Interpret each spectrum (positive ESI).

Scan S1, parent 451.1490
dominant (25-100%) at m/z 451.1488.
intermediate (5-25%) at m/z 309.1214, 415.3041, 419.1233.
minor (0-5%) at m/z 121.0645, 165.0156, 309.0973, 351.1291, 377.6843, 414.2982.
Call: Ion formula probably C22H24N2NaO7+. A better scan would help confirm this. Observed at 5.9 min.

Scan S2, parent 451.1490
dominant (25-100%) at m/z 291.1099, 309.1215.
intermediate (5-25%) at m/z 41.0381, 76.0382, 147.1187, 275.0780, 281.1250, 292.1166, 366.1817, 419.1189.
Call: Likely formula C22H24N2O7 ([M+Na]+, ion C22H24N2NaO7+). Confidence 0.75. Observed at 5.9 min.
Fragment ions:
  41.0381: C3H5+
  76.0382: C2H6NO2+
  275.0780: C15H12N2NaO2+ (C7H12O5 lost)
  281.1250: C15H18N2NaO2+ (C7H6O5 lost)
  291.1099: C16H16N2NaO2+ (C6H8O5 lost)
  292.1166: C15H18NO5+ (C7H6NNaO2 lost)
  419.1189: C21H20N2NaO6+ (CH4O lost)

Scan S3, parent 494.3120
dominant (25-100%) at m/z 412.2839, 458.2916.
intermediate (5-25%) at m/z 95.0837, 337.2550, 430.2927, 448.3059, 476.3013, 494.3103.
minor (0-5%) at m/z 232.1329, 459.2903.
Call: Likely formula C27H43NO7 ([M+H]+, ion C27H44NO7+). Confidence 0.75. Observed at 5.9 min.
Fragment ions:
  232.1329: C14H18NO2+
  412.2839: C26H38NO3+ (CH6O4 lost)
  430.2927: C26H40NO4+ (CH2O2 + H2O lost)
  448.3059: C26H42NO5+ (CH2O2 lost)
  476.3013: C27H42NO6+ (H2O lost)
  494.3103: C27H44NO7+ (precursor)

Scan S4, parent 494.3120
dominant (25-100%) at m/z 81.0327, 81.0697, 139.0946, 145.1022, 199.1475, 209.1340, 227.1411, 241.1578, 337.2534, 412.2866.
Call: Ion formula probably C27H44NO7+. Confidence 0.79. Observed at 5.9 min.
Fragment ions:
  81.0327: C5H5O+
  81.0697: C6H9+
  199.1475: C15H19+
  227.1411: C16H19O+
  241.1578: C17H21O+

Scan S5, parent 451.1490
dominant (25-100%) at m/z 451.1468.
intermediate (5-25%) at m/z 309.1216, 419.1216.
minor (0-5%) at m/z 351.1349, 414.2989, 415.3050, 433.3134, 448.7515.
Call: Ion formula probably C22H24N2NaO7+. Confidence 0.77. Observed at 5.9 min.
Fragment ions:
  419.1216: C21H20N2NaO6+ (CH4O lost)
  451.1468: C22H24N2NaO7+ (precursor)

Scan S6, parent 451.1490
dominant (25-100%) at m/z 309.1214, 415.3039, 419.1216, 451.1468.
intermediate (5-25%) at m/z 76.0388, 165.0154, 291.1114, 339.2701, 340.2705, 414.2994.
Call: Ion formula probably C22H24N2NaO7+. A better scan would help confirm this. Confidence 0.75. Observed at 6.0 min.
Fragment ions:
  76.0388: C2H6NO2+
  165.0154: C6H6NaO4+
  291.1114: C18H15N2O2+ (C4H9NaO5 lost)
  419.1216: C21H20N2NaO6+ (CH4O lost)
  451.1468: C22H24N2NaO7+ (precursor)

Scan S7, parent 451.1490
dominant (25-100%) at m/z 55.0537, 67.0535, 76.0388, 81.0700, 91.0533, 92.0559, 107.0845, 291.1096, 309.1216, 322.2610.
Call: Likely formula C22H24N2O7 ([M+Na]+, ion C22H24N2NaO7+). A better scan would help confirm this. Confidence 0.73. Observed at 6.0 min.
Fragment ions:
  55.0537: C4H7+
  67.0535: C5H7+
  76.0388: C2H6NO2+
  81.0700: C6H9+
  91.0533: C7H7+
  107.0845: C8H11+
  291.1096: C16H16N2NaO2+ (C6H8O5 lost)

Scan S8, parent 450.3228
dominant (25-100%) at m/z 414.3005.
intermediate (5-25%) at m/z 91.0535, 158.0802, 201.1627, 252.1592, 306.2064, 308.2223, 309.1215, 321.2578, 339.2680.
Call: Tentatively glycodeoxycholic acid, CC(CCC(=O)NCC(=O)O)C1CCC2C3CCC4CC(O)CCC4(C)C3CC(O)C12C (C26H43NO5, [M+H]+). Confidence 0.69. Observed at 6.0 min.
Candidates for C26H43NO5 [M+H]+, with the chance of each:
  glycodeoxycholic acid, CC(CCC(=O)NCC(=O)O)C1CCC2C3CCC4CC(O)CCC4(C)C3CC(O)C12C (0.69)
  Glycoursodeoxycholic acid, CC(CCC(=O)NCC(=O)O)C1CCC2C3C(O)CC4CC(O)CCC4(C)C3CCC12C (0.06)
  not listed (0.25)
Fragment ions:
  91.0535: C7H7+
  158.0802: C7H12NO3+
  201.1627: C15H21+
  252.1592: C14H22NO3+ (C12H22O2 lost)
  306.2064: C18H28NO3+ (C8H16O2 lost)
  308.2223: C18H30NO3+ (C8H14O2 lost)
  321.2578: C24H33+ (C2H11NO5 lost)
  339.2680: C24H35O+ (C2H9NO4 lost)
  414.3005: C26H40NO3+ (2 H2O lost)

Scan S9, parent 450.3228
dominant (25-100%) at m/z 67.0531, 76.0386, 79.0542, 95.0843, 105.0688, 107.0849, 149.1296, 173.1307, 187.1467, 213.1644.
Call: Ion formula C26H44NO5+; adduct and structure open. Confidence 1.00. Observed at 6.0 min.
Candidates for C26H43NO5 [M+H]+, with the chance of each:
  glycodeoxycholic acid, CC(CCC(=O)NCC(=O)O)C1CCC2C3CCC4CC(O)CCC4(C)C3CC(O)C12C (0.26)
  not listed (0.74)
Fragment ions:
  67.0531: C5H7+
  76.0386: C2H6NO2+
  79.0542: C6H7+
  95.0843: C7H11+
  105.0688: C8H9+
  107.0849: C8H11+
  187.1467: C14H19+

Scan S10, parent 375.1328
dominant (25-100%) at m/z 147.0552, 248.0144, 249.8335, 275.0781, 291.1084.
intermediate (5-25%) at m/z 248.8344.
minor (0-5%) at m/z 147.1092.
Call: Likely formula C20H20N2O4 ([M+Na]+, ion C20H20N2NaO4+). Another ion of the same compound would help confirm this. Confidence 0.77. Observed at 6.1 min.
Fragment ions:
  147.0552: C8H7N2O+
  275.0781: C15H12N2NaO2+ (C5H8O2 lost)
  291.1084: C16H16N2NaO2+ (C4H4O2 lost)

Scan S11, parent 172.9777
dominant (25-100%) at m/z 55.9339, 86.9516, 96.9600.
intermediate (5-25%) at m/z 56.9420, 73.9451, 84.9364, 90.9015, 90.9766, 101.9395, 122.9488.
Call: Likely inorganic or metal-containing ion. Confidence 0.80. Observed at 6.1 min.

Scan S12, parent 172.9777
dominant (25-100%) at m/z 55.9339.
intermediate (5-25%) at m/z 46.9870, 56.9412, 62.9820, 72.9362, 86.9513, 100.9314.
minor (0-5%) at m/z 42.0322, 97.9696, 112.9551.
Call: Likely inorganic or metal-containing ion. Confidence 0.80. Observed at 6.1 min.

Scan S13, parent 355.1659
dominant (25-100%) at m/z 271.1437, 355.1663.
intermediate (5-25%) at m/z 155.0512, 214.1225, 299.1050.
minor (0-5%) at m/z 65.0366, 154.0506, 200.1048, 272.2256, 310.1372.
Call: Likely formula C20H22N2O4 ([M+H]+, ion C20H23N2O4+). A better scan would help confirm this. Confidence 0.90. Observed at 6.1 min.
Candidates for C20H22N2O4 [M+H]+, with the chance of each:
  Asperorydine H, CNc1cccc2c1C(=O)C1C3C(O)=C(C(C)=O)C(=O)N3C(C)(C)C1C2 (0.14)
  CC(=O)CC(=O)N1C(=O)C2C3C(=O)N(C)c4cccc(c43)CC2C1(C)C (in silico) (0.11)
  not listed (0.75)
Fragment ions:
  214.1225: C14H16NO+ (C6H7NO3 lost)
  271.1437: C16H19N2O2+ (C4H4O2 lost)
  355.1663: C20H23N2O4+ (precursor)

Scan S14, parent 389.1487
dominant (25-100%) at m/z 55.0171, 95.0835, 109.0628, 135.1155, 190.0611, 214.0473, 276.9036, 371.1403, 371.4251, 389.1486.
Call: Low-mass fragments fit 135.1155 C10H15+, 55.0171 C3H3O+. Ranked ion formulas (unconfirmed): C21H22N2NaO4+ 0.13. Observed at 6.2 min.

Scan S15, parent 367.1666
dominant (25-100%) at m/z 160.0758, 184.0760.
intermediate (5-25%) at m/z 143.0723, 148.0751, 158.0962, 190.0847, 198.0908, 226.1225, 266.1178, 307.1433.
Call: Losses from the precursor: C2H4O2 to 307.1433. Low-mass fragments fit 158.0962 C11H12N+. Observed at 6.2 min.

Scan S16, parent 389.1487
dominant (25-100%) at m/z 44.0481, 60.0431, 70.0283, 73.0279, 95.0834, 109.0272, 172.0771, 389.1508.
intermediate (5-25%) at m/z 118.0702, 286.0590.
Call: Low-mass fragments fit 73.0279 C3H5O2+, 70.0283 C3H4NO+. Observed at 6.2 min.

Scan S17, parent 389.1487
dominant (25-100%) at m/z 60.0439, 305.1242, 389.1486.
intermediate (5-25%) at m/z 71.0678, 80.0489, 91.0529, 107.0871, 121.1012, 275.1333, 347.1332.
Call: Low-mass fragments fit 121.1012 C9H13+, 80.0489 C5H6N+, 60.0439 C2H6NO+. Observed at 6.3 min.

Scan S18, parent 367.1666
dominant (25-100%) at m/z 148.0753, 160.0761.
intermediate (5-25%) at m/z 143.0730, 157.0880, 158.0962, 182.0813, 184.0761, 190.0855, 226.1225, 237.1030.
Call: Likely formula C21H22N2O4 ([M+H]+, ion C21H23N2O4+). Confidence 0.88. Observed at 6.3 min.
Candidates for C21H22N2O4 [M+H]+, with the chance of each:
  Speradine a, CC(=O)C1=C(O)C2C3C4C(=O)N(C)c5cccc(c54)CC3C(C)(C)N2C1=O (0.42)
  not listed (0.58)
Fragment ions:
  143.0730: C10H9N+•
  148.0753: C9H10NO+
  157.0880: C11H11N+•
  158.0962: C11H12N+
  160.0761: C10H10NO+
  182.0813: C9H12NO3+ (C12H11NO lost)
  184.0761: C12H10NO+ (C9H13NO3 lost)
  190.0855: C11H12NO2+ (C10H11NO2 lost)
  226.1225: C15H16NO+ (C6H7NO3 lost)

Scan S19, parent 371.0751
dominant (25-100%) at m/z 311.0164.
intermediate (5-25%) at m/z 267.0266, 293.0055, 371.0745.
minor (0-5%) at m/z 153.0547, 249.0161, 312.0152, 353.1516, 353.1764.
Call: Likely formula C17H16O8 ([M+Na]+, ion C17H16NaO8+). Confidence 0.82. Observed at 6.3 min.
Fragment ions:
  311.0164: C14H8NaO7+ (C3H8O lost)
  371.0745: C17H16NaO8+ (precursor)

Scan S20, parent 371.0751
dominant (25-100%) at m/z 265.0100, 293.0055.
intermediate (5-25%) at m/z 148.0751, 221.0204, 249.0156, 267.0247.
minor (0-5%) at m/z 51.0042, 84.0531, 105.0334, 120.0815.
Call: Likely formula C17H16O8 ([M+Na]+, ion C17H16NaO8+). A better scan would help confirm this. Confidence 0.76. Observed at 6.3 min.
Fragment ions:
  105.0334: C7H5O+
  267.0247: C13H8NaO5+ (C4H8O3 lost)

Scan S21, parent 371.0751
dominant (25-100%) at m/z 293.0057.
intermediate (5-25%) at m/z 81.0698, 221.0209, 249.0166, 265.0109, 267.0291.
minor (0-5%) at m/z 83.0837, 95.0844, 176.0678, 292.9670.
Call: Likely formula C17H16O8 ([M+Na]+, ion C17H16NaO8+). A better scan would help confirm this. Confidence 0.76. Observed at 6.4 min.
Fragment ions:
  81.0698: C6H9+
  95.0844: C7H11+

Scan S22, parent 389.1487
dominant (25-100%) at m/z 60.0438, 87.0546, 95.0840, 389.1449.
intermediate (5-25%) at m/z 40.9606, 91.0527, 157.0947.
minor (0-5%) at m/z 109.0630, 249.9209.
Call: Ion formula probably C21H22N2NaO4+. Observed at 6.4 min.

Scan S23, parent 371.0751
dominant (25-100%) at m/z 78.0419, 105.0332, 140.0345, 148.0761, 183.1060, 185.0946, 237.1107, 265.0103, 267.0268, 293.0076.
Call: Ion formula probably C17H16NaO8+. A better scan would help confirm this. Observed at 6.4 min.

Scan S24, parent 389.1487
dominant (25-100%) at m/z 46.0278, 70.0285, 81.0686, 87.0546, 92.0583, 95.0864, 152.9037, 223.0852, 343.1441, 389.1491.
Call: Likely formula C21H22N2O4 ([M+Na]+, ion C21H22N2NaO4+). Another ion of the same compound would help confirm this. Confidence 0.74. Observed at 6.5 min.
Fragment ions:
  46.0278: CH4NO+
  70.0285: C3H4NO+
  81.0686: C6H9+
  87.0546: C3H7N2O+
  223.0852: C14H11N2O+ (C7H11NaO3 lost)
  389.1491: C21H22N2NaO4+ (precursor)

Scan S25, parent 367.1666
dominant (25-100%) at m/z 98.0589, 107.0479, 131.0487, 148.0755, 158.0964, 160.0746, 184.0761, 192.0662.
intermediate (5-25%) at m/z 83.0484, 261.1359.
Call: Low-mass fragments fit 158.0964 C11H12N+. Ranked ion formulas (unconfirmed): C13H27N4O6S+ 0.13. Observed at 6.5 min.

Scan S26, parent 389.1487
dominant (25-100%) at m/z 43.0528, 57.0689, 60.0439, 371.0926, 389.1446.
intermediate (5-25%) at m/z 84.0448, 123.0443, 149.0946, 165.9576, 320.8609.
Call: Ion formula C21H22N2NaO4+; adduct and structure open. Another ion of the same compound would help confirm this. Observed at 6.5 min.

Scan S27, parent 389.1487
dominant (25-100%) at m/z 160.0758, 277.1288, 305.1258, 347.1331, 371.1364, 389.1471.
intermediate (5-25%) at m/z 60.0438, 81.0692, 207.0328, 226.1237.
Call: Ion formula probably C21H22N2NaO4+. Another ion of the same compound would help confirm this. Confidence 0.52. Observed at 6.6 min.
Fragment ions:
  60.0438: C2H6NO+
  81.0692: C6H9+
  160.0758: C10H10NO+
  277.1288: C16H18N2NaO+ (C5H4O3 lost)
  371.1364: C21H20N2NaO3+ (H2O lost)
  389.1471: C21H22N2NaO4+ (precursor)

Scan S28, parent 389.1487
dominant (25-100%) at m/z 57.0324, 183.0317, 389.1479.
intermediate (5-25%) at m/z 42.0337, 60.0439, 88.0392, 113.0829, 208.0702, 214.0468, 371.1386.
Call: Likely formula C21H22N2O4 ([M+Na]+, ion C21H22N2NaO4+). Another ion of the same compound would help confirm this. Confidence 0.87. Observed at 6.7 min.
Fragment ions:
  42.0337: C2H4N+
  57.0324: C3H5O+
  60.0439: C2H6NO+
  88.0392: C3H6NO2+
  214.0468: C10H9NNaO3+ (C11H13NO lost)
  389.1479: C21H22N2NaO4+ (precursor)

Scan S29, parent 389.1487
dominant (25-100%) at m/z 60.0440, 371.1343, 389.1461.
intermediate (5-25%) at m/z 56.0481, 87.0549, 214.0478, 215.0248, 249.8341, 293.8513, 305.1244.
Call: Likely formula C21H22N2O4 ([M+Na]+, ion C21H22N2NaO4+). Another ion of the same compound would help confirm this. Confidence 0.75. Observed at 6.7 min.
Fragment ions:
  60.0440: C2H6NO+
  87.0549: C3H7N2O+
  214.0478: C10H9NNaO3+ (C11H13NO lost)
  305.1244: C17H18N2NaO2+ (C4H4O2 lost)
  371.1343: C21H20N2NaO3+ (H2O lost)
  389.1461: C21H22N2NaO4+ (precursor)

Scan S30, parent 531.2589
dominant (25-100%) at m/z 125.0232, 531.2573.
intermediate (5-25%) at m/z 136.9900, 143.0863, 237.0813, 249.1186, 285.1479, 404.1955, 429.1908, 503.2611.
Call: Ion formula probably C27H40NaO9+. A better scan would help confirm this. Confidence 0.79. Observed at 6.7 min.
Fragment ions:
  125.0232: C6H5O3+
  285.1479: C18H21O3+
  429.1908: C24H29O7+ (C3H11NaO2 lost)
  503.2611: C26H40NaO8+ (CO lost)
  531.2573: C27H40NaO9+ (precursor)

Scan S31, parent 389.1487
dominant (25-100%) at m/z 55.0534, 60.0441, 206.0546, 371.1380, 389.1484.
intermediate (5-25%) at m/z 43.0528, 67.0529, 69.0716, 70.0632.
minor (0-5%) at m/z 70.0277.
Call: Likely formula C21H22N2O4 ([M+Na]+, ion C21H22N2NaO4+). Another ion of the same compound would help confirm this. Confidence 0.86. Observed at 6.8 min.
Fragment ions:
  55.0534: C4H7+
  60.0441: C2H6NO+
  70.0277: C3H4NO+
  206.0546: C9H11NaO4+•
  389.1484: C21H22N2NaO4+ (precursor)

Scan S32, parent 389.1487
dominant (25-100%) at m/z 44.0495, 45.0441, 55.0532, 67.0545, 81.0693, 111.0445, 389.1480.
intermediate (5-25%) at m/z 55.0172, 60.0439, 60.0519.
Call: Likely formula C21H22N2O4 ([M+Na]+, ion C21H22N2NaO4+). Another ion of the same compound would help confirm this. Confidence 0.71. Observed at 6.8 min.
Fragment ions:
  44.0495: C2H6N+
  55.0172: C3H3O+
  55.0532: C4H7+
  60.0439: C2H6NO+
  67.0545: C5H7+
  81.0693: C6H9+
  111.0445: C6H7O2+
  389.1480: C21H22N2NaO4+ (precursor)

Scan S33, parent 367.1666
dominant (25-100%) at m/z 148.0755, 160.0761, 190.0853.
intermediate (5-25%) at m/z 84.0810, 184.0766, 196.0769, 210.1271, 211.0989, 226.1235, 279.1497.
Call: Likely formula C21H22N2O4 ([M+H]+, ion C21H23N2O4+). Confidence 0.80. Observed at 6.8 min.
Fragment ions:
  84.0810: C5H10N+
  148.0755: C9H10NO+
  160.0761: C10H10NO+
  190.0853: C11H12NO2+ (C10H11NO2 lost)
  210.1271: C15H16N+ (C6H7NO4 lost)
  211.0989: C14H13NO+•
  279.1497: C18H19N2O+ (C3H4O3 lost)

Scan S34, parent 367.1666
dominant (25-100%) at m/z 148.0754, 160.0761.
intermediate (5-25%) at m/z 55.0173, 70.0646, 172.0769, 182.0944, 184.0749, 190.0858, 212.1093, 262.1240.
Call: Likely formula C21H22N2O4 ([M+H]+, ion C21H23N2O4+). Confidence 0.79. Observed at 6.8 min.
Fragment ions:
  55.0173: C3H3O+
  70.0646: C4H8N+
  148.0754: C9H10NO+
  160.0761: C10H10NO+
  184.0749: C12H10NO+ (C9H13NO3 lost)
  190.0858: C11H12NO2+ (C10H11NO2 lost)

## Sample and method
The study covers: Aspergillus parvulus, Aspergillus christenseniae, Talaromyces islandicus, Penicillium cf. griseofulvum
MS platform: 6545 Q-TOF LC/MS
Study: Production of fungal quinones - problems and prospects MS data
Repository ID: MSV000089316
